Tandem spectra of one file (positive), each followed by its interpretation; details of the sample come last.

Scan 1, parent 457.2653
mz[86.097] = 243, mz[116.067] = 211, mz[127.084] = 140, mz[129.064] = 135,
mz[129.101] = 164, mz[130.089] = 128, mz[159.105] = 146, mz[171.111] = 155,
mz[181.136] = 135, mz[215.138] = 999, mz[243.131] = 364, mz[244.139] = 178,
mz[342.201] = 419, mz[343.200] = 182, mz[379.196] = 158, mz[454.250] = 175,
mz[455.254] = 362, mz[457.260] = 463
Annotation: Ion formula probably C21H37N4O7+. This scan alone may not settle the call. Estimated probability 0.74. Observed at 3.1 min.

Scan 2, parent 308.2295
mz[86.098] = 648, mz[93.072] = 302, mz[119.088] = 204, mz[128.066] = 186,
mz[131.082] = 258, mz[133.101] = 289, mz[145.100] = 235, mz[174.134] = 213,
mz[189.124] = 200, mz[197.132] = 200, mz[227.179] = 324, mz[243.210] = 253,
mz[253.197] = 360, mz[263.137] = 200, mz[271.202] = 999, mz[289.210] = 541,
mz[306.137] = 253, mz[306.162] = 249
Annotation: No confident formula. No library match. Observed at 3.1 min.

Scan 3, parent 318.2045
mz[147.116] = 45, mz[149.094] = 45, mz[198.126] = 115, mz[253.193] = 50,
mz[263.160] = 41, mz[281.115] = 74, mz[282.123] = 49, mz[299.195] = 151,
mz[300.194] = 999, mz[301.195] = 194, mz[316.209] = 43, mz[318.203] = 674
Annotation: Neutral losses: H2O to 300.194. Peaks explained: 300.194 C19H26NO2+, 263.160 C16H23O3+, 198.126 C14H16N+, 149.094 C10H13O+, 147.116 C11H15+. Ion formula probably C19H28NO3+. Estimated probability 0.79. Observed at 3.2 min.

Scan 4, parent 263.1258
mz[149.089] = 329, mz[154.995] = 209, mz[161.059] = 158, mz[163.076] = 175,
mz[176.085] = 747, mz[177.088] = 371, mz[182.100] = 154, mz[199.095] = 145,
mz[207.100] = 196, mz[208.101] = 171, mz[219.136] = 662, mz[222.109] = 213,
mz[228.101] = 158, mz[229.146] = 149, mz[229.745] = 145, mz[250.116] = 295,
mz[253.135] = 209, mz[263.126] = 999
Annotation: Neutral losses: CO2 to 219.136. Ion formula probably C15H19O4+. This scan alone may not settle the call. Observed at 3.2 min.

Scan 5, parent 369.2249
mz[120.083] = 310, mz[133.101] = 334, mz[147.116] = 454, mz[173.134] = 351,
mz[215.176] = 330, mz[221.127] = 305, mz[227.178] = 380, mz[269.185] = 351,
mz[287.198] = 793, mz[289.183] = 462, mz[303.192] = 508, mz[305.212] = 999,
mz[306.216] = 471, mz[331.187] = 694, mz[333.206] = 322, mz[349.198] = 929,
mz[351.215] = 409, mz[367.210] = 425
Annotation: Neutral losses: H2O to 351.215, 2 H2O to 333.206, CH2O2 + H2O to 305.212. No confident formula. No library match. Observed at 3.2 min.

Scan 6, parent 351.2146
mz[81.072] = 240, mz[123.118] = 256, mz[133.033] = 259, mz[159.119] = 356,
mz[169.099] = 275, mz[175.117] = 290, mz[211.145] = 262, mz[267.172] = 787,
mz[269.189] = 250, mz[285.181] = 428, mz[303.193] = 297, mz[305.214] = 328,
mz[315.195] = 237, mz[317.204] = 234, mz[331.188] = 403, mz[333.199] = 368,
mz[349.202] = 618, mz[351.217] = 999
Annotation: Neutral losses: 2 H2O to 315.195. No confident formula. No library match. Observed at 3.3 min.

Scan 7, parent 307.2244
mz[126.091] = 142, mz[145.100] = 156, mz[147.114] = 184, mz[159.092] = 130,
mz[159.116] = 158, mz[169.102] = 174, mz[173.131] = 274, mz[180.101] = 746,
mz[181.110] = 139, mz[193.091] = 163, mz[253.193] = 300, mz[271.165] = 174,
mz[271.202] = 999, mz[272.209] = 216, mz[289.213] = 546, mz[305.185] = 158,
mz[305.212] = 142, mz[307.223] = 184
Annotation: Neutral losses: H2O to 289.213, 2 H2O to 271.202, 3 H2O to 253.193. Fragments: 289.213 C19H29O2+, 271.202 C19H27O+, 253.193 C19H25+, 173.131 C13H17+. Ion formula probably C19H31O3+. Observed at 3.3 min.

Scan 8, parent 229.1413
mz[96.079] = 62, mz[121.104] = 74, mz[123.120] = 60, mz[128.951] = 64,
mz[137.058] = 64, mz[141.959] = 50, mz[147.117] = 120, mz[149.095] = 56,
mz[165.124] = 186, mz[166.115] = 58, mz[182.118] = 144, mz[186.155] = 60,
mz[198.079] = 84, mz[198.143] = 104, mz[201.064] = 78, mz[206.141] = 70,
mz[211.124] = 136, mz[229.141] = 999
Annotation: Neutral losses: CH2O2 + H2O to 165.124. Ion formula probably C12H21O4+. This scan alone may not settle the call. Observed at 3.3 min.

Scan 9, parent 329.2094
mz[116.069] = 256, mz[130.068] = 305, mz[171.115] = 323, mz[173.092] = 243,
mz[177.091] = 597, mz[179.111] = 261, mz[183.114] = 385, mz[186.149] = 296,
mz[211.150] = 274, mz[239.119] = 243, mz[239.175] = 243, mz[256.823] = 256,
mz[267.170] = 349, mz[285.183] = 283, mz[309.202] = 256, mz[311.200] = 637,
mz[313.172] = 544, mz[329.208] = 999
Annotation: Neutral losses: H2O to 311.200. Ion formula probably C21H29O3+. Much of the strong signal is not assigned to this ion. Observed at 3.4 min.

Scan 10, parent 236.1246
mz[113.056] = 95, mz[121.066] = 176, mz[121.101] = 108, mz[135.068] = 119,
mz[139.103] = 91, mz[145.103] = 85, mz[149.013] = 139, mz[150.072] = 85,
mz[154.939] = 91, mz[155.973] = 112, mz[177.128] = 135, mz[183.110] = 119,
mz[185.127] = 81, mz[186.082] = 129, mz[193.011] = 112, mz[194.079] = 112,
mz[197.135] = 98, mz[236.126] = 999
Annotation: Neutral losses: C3H6 to 194.079. Ion formula probably C11H19NNaO3+. Another ion of the same compound would help confirm this. Observed at 3.5 min.

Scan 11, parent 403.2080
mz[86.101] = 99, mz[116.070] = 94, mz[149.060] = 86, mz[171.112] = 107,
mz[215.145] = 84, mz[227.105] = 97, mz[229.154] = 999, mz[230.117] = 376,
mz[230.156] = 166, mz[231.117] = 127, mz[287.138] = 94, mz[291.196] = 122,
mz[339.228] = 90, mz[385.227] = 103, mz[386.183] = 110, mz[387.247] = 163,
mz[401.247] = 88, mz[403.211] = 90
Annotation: Neutral losses: NH3 to 386.183. Fragments with one fitting formula: 116.070 C5H10NO2+. No confident formula. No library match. Observed at 3.5 min.

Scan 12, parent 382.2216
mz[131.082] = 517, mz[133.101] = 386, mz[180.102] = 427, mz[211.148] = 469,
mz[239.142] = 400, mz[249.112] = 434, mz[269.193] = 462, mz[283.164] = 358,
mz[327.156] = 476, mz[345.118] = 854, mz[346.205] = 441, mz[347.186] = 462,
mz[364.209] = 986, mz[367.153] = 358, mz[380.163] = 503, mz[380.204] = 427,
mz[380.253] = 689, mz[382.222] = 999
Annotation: Neutral losses: H2O to 364.209, H2O + NH3 to 347.186. No confident formula. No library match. Observed at 3.5 min.

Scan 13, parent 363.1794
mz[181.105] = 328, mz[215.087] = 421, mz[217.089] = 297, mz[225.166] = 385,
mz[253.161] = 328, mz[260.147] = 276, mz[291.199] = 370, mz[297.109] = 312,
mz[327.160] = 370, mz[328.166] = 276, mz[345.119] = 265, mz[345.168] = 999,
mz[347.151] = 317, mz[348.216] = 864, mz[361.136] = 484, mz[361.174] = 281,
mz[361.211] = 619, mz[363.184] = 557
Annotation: Neutral losses: H2O to 345.168, 2 H2O to 327.160. No confident formula. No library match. Observed at 3.6 min.

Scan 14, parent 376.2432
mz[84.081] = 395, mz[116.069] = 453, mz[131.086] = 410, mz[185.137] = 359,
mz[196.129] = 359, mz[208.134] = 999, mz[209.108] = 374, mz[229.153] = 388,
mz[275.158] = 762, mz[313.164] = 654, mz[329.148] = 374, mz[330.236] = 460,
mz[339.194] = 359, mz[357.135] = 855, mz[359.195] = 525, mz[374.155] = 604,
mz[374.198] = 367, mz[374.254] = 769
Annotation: Neutral losses: CH2O2 to 330.236. Fragments with one fitting formula: 116.069 C5H10NO2+, 84.081 C5H10N+. Often a marker: 84.081 (lysine or pipecolate immonium); isomers are possible. No confident formula. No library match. Observed at 3.6 min.

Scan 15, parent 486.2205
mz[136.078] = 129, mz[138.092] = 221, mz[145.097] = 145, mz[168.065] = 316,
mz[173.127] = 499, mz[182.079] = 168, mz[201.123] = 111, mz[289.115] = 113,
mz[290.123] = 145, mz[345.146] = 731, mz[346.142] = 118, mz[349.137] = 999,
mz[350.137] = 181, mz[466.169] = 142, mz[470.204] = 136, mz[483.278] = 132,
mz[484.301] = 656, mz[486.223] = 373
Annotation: Fragments with one fitting formula: 138.092 C8H12NO+. No confident formula. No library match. Observed at 3.7 min.

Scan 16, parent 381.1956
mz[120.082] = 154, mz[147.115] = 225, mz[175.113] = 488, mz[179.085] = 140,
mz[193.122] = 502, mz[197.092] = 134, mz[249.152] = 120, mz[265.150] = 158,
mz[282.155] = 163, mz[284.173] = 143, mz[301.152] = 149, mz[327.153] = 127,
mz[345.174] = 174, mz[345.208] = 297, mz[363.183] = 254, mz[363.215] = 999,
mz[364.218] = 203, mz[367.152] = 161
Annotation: Neutral losses: H2O to 363.183, 2 H2O to 345.174, C5H8O4 to 249.152. No confident formula. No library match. Observed at 3.7 min.

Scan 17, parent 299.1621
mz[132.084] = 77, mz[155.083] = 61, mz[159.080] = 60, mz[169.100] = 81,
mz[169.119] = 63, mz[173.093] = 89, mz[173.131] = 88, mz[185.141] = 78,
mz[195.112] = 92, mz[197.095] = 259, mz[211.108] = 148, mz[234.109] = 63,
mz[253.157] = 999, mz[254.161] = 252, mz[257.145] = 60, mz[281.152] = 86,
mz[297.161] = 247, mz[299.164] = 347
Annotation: Neutral losses: CH2O2 to 253.157. Assigned ions: 253.157 C18H21O+, 197.095 C14H13O+. Likely formula C19H22O3 ([M+H]+, ion C19H23O3+). Estimated probability 0.80. Observed at 3.7 min.
Ranked candidates for C19H22O3 [M+H]+: Doisynoestrol, CCC1c2ccc3cc(OC)ccc3c2CCC1(C)C(=O)O (38%); something else (62%)

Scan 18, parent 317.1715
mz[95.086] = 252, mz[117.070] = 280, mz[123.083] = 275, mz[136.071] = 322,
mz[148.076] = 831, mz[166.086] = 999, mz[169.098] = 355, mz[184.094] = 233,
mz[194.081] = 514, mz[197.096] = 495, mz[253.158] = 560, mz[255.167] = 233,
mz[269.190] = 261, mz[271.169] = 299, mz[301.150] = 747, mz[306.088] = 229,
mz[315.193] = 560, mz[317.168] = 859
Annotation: Fragments with one fitting formula: 95.086 C7H11+. No confident formula. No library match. Observed at 3.7 min.

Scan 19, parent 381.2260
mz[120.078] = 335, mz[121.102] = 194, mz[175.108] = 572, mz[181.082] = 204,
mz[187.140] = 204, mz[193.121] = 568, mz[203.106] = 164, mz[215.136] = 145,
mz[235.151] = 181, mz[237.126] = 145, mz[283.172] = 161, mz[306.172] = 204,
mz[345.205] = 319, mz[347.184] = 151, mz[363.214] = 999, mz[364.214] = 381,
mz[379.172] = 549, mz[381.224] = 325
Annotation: Neutral losses: H2O to 363.214, 2 H2O to 345.205. Ion formula probably C21H33O6+. This scan alone may not settle the call. Observed at 3.7 min.

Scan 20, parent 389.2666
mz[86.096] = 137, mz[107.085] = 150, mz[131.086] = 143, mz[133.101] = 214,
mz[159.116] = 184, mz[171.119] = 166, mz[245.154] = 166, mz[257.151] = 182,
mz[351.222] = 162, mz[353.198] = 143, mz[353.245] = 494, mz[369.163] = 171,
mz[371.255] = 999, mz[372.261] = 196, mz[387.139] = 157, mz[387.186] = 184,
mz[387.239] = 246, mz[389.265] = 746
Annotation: Neutral losses: H2O to 371.255, 2 H2O to 353.245. Fragments with one fitting formula: 86.096 C5H12N+. No confident formula. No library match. Observed at 3.7 min.

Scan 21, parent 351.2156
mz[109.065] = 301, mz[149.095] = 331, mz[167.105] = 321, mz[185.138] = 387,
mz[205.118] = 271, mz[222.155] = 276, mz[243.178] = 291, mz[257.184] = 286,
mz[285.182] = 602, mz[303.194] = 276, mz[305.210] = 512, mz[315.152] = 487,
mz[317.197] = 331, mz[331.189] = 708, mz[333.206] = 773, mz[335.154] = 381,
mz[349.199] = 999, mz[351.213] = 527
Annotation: Neutral losses: H2O to 333.206, CH2O2 to 305.210. The ion is C20H31O5+. Observed at 3.8 min.

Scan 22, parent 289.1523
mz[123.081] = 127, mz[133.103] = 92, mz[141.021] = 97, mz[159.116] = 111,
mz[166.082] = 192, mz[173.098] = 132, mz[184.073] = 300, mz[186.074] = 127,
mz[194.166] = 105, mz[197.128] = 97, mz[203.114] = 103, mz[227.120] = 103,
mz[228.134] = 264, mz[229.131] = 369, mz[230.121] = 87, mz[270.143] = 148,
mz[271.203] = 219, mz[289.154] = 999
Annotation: Neutral losses: C2H4O2 to 229.131. No confident formula. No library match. Observed at 3.8 min.

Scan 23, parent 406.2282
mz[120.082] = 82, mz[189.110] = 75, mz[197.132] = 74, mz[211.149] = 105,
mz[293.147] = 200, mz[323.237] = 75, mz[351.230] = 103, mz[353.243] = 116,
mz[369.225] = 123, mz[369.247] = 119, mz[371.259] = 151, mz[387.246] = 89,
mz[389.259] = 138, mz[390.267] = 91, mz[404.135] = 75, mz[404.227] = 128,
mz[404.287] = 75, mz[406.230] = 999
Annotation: Ion formula probably C21H32N3O5+. This scan alone may not settle the call. Observed at 3.9 min.

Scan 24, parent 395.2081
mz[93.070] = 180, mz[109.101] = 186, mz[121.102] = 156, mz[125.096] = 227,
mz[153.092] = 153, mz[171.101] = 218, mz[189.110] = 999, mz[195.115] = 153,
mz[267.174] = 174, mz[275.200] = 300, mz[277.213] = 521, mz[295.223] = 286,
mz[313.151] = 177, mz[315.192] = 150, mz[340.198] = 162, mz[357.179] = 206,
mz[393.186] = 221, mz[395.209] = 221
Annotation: Fragments with one fitting formula: 121.102 C9H13+, 109.101 C8H13+, 93.070 C7H9+. Formula candidates: C21H31O7+, score 0.08. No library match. Observed at 3.9 min.

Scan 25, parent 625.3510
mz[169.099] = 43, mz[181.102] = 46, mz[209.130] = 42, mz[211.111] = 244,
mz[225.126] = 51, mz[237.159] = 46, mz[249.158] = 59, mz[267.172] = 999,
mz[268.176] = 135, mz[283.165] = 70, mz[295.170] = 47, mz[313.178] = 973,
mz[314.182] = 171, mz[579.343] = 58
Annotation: Fragments: 313.178 C20H25O3+, 267.172 C19H23O+, 211.111 C15H15O+. Ion formula probably C40H49O6+. Estimated probability 0.68. Observed at 4.0 min.

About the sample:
Source: Mus musculus
Acquired on: maXis
Preparation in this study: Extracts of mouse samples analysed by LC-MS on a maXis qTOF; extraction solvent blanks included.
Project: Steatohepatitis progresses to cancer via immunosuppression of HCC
